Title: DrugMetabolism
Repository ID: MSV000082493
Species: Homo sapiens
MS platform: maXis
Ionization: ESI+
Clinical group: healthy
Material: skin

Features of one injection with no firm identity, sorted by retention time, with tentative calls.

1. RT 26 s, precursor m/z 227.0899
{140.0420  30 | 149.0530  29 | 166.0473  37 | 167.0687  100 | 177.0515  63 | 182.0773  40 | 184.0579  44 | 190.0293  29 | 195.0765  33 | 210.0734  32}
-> Precursor loses C2H4O2 to 167.0687.

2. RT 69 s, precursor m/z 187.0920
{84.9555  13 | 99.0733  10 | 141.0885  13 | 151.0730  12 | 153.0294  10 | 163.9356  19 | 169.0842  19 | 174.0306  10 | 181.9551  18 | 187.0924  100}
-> Not annotated.

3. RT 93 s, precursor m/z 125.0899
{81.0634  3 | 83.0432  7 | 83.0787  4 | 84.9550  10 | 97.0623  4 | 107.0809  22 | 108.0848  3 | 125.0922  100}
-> Precursor loses C2H2O to 83.0787, C3H6 to 83.0432.

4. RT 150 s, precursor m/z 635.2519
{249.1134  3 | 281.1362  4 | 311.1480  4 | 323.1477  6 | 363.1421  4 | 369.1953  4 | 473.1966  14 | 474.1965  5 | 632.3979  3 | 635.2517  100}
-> Precursor loses C6H10O5 to 473.1966, C12H20O10 to 311.1480.

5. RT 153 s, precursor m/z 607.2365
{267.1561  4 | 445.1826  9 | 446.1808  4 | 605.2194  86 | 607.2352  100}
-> Precursor loses C6H10O5 to 445.1826. Candidate ion formulas, none certain: C30H39O13+ 0.35.

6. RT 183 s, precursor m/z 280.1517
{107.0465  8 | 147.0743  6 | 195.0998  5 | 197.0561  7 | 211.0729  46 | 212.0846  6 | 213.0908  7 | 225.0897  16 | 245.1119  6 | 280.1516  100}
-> Precursor loses H2O + NH3 to 245.1119.

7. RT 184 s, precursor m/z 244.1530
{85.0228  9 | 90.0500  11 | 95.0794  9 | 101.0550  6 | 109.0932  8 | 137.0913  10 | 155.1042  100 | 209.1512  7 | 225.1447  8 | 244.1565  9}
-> Ion formula probably C12H22NO4+. This scan alone may not settle the call. Much of the strong signal is not assigned to this ion.

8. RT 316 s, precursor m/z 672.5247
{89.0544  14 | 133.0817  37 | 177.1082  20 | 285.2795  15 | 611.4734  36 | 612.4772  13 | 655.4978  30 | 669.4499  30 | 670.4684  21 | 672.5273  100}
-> Ion formula probably C34H74NO11+.

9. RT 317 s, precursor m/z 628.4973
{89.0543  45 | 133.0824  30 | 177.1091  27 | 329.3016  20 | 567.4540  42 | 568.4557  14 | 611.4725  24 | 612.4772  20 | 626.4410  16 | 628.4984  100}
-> Ion formula probably C32H70NO10+. This scan alone may not settle the call.

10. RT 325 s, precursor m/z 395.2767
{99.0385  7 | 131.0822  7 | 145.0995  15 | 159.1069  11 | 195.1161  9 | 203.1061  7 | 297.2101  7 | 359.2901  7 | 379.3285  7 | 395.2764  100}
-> Ion formula probably C23H39O5+. This scan alone may not settle the call.

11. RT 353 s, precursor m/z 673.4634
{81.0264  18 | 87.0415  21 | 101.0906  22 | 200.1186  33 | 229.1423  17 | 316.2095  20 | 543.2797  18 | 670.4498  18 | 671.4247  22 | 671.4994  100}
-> No confident match or formula.

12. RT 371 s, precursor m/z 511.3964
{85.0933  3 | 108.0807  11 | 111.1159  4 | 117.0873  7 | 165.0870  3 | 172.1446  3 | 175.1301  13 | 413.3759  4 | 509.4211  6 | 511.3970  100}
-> Low-mass fragments fit 111.1159 C8H15+, 108.0807 C7H10N+.

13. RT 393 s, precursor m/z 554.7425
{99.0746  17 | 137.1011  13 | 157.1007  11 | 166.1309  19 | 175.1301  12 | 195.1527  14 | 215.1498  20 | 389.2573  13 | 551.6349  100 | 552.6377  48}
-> Low-mass fragments fit 157.1007 C12H13+.

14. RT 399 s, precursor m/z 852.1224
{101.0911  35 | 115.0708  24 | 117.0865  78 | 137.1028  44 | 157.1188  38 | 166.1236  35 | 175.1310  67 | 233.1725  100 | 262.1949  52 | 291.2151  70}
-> Low-mass fragments fit 166.1236 C10H16NO+.

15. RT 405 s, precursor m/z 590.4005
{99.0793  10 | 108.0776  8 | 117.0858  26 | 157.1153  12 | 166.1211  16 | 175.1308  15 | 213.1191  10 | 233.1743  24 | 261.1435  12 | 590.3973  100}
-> Unassigned.
